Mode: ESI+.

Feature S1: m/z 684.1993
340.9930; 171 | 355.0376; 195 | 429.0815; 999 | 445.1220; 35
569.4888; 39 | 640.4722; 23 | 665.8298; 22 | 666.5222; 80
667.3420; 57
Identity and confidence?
Likely siloxane background ion. A better scan would help confirm this. (p = 0.93). Eluted at 81 s.

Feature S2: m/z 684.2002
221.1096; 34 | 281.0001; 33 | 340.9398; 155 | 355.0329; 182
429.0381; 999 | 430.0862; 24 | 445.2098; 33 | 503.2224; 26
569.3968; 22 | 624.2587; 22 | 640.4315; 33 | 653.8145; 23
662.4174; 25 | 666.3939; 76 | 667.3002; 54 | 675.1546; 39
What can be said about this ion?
Likely siloxane background ion. A better scan would help confirm this. (p = 0.93). Eluted at 20 s.

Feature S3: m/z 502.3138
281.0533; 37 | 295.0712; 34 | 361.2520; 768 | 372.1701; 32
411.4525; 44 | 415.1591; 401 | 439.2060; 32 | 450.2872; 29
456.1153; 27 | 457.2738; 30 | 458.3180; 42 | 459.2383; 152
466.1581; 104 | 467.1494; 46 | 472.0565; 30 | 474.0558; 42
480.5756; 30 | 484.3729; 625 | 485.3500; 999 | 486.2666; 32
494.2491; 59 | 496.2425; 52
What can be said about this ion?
Ion formula probably C29H44NO6+. A better scan would help confirm this. Much of the strong signal is not assigned to this ion. Eluted at 86 s.

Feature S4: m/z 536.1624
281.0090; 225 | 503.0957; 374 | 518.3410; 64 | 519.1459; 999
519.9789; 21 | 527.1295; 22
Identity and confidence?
Likely siloxane background ion. A better scan would help confirm this. (p = 0.93). Eluted at 77 s.

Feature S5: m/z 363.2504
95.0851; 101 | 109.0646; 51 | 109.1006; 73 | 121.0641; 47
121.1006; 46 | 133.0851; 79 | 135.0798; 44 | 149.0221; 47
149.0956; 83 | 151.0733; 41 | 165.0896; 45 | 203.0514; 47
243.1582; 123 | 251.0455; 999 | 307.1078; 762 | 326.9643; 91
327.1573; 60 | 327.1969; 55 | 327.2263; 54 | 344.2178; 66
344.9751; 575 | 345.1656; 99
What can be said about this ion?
Ion formula probably C22H35O4+. A better scan would help confirm this. Eluted at 28 s.

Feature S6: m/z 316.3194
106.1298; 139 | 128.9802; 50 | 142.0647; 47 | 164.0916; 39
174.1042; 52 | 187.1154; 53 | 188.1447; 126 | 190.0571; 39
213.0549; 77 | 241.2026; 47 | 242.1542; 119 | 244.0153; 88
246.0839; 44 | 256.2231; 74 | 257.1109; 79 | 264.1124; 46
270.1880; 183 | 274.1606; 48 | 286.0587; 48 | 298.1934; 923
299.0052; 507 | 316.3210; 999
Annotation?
Ion formula probably C19H42NO2+. Much of the strong signal is not assigned to this ion. Eluted at 90 s.

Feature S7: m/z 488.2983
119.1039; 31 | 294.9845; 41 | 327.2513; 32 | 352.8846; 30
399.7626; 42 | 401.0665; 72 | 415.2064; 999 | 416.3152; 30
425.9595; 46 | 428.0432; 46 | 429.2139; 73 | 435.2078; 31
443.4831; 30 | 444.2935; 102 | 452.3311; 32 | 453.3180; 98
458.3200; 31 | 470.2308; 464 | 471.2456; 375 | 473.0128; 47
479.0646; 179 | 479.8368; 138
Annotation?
Ion formula probably C28H42NO6+. A better scan would help confirm this. Much of the strong signal is not assigned to this ion. Eluted at 47 s.

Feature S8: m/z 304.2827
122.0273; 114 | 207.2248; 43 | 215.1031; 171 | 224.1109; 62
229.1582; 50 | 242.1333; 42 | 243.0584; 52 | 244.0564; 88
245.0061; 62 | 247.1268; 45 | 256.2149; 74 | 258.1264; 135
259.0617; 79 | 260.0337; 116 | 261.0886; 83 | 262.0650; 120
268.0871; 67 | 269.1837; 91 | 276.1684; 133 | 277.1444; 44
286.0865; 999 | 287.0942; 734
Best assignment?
Ion formula C17H38NO3+; adduct and structure open. A better scan would help confirm this. Much of the strong signal is not assigned to this ion. Eluted at 26 s.

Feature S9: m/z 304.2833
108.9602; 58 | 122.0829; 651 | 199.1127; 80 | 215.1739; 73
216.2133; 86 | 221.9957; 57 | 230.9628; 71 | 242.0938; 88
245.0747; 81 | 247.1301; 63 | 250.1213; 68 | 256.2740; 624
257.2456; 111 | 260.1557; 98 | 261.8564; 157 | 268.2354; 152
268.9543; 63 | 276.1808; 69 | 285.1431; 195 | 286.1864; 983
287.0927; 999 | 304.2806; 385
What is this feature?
Ion formula C17H38NO3+; adduct and structure open. A better scan would help confirm this. Much of the strong signal is not assigned to this ion. Eluted at 89 s.

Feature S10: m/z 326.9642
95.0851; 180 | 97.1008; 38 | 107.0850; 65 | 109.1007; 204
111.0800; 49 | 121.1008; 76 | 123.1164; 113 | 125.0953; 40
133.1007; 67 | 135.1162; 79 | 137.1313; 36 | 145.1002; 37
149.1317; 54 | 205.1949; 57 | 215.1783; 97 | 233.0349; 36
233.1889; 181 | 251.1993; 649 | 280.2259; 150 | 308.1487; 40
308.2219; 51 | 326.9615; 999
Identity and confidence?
Fragments with one fitting formula: 125.0953 C8H13O+, 123.1164 C9H15+, 121.1008 C9H13+, 111.0800 C7H11O+, 109.1007 C8H13+, 107.0850 C8H11+, 97.1008 C7H13+, 95.0851 C7H11+. No formula scored well. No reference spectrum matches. Eluted at 30 s.

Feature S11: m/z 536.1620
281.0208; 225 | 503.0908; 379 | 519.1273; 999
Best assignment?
Likely siloxane background ion. A better scan would help confirm this. (p = 0.93). Eluted at 14 s.

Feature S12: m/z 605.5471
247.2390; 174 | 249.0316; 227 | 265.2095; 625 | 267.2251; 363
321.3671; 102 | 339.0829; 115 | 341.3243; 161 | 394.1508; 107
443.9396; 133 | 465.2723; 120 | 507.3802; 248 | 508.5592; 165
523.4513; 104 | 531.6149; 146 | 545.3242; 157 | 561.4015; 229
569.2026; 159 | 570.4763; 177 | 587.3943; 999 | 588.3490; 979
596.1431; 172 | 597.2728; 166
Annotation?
Ion formula probably C39H73O4+. Much of the strong signal is not assigned to this ion. Eluted at 56 s.

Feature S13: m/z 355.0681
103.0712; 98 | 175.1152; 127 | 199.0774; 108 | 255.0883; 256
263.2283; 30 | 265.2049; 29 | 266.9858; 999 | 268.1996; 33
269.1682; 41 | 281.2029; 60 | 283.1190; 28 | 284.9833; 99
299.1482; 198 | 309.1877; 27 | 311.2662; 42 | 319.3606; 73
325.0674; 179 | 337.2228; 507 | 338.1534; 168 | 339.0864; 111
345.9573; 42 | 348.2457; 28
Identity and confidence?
Likely siloxane background ion. A better scan would help confirm this. (p = 0.93). Eluted at 68 s.

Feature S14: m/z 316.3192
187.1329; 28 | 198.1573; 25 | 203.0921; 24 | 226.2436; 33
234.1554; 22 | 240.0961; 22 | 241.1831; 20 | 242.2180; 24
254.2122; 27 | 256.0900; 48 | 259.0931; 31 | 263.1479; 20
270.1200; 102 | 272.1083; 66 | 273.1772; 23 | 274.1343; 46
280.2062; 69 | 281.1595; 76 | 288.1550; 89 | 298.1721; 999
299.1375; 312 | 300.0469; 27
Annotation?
Ion formula probably C19H42NO2+. Much of the strong signal is not assigned to this ion. Eluted at 28 s.

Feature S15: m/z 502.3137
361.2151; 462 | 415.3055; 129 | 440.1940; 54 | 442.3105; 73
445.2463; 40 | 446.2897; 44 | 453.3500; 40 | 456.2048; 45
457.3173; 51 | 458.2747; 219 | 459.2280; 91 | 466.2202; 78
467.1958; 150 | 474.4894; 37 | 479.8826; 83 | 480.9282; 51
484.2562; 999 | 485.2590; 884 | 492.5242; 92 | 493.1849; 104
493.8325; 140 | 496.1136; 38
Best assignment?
Ion formula probably C29H44NO6+. A better scan would help confirm this. Much of the strong signal is not assigned to this ion. Eluted at 25 s.

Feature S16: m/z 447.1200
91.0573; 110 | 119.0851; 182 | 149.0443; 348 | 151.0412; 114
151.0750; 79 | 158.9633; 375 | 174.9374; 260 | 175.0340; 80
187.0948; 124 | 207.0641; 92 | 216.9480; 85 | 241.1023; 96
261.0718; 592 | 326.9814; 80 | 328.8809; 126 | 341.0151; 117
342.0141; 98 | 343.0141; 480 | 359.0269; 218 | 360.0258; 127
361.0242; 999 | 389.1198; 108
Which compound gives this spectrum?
Fragments with one fitting formula: 151.0750 C9H11O2+, 119.0851 C9H11+. No formula scored well. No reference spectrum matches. Eluted at 10 s.

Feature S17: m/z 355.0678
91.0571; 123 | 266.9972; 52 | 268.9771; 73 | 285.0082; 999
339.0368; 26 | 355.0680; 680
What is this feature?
Likely siloxane background ion. (p = 0.95). Eluted at 2 s.

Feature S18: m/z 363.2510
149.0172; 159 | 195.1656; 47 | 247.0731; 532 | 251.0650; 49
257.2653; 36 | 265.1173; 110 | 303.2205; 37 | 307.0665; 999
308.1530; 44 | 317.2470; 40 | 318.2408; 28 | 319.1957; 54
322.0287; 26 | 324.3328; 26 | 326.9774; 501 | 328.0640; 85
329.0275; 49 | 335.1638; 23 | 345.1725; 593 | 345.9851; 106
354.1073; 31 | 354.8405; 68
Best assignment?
Ion formula probably C22H35O4+. Much of the strong signal is not assigned to this ion. Eluted at 92 s.

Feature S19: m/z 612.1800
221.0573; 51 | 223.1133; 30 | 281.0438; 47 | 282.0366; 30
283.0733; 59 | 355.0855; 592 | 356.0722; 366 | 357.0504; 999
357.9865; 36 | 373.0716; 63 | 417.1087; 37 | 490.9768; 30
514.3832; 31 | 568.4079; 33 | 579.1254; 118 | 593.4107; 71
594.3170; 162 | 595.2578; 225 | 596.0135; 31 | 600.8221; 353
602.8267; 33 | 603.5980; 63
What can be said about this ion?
Likely siloxane background ion. A better scan would help confirm this. (p = 0.87). Eluted at 58 s.

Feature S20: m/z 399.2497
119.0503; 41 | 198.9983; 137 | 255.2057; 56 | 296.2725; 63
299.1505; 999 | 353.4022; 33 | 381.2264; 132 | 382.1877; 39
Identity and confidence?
Ion formula C18H40O7P+; adduct and structure open. A better scan would help confirm this. Much of the strong signal is not assigned to this ion. Eluted at 49 s.

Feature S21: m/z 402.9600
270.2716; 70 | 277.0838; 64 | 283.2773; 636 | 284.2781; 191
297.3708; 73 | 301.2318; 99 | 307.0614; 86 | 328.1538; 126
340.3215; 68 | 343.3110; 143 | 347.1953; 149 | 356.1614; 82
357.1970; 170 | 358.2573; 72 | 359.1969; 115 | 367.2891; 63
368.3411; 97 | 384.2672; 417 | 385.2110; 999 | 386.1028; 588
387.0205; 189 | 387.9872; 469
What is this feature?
Likely inorganic or metal-containing ion. A better scan would help confirm this. (p = 0.53). Eluted at 61 s.

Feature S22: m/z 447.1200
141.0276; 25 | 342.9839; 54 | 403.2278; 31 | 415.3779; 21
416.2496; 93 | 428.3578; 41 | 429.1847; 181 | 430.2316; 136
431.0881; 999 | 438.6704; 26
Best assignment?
Ranked ion formulas (unconfirmed): C21H23N2O7S+ (31% of fragment height). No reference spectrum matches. Eluted at 73 s.

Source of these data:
Source: Homo sapiens
MS platform: LTQ Orbitrap Velos
Preparation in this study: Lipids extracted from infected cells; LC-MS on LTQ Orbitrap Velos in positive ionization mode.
Sample metadata: method: lipidomics, positive ionization, LTQ Orbitrap Velos; dose: MOI 5; time: 72 h post-infection; treatment: mock infection; strain: 2B4; material: cells
Data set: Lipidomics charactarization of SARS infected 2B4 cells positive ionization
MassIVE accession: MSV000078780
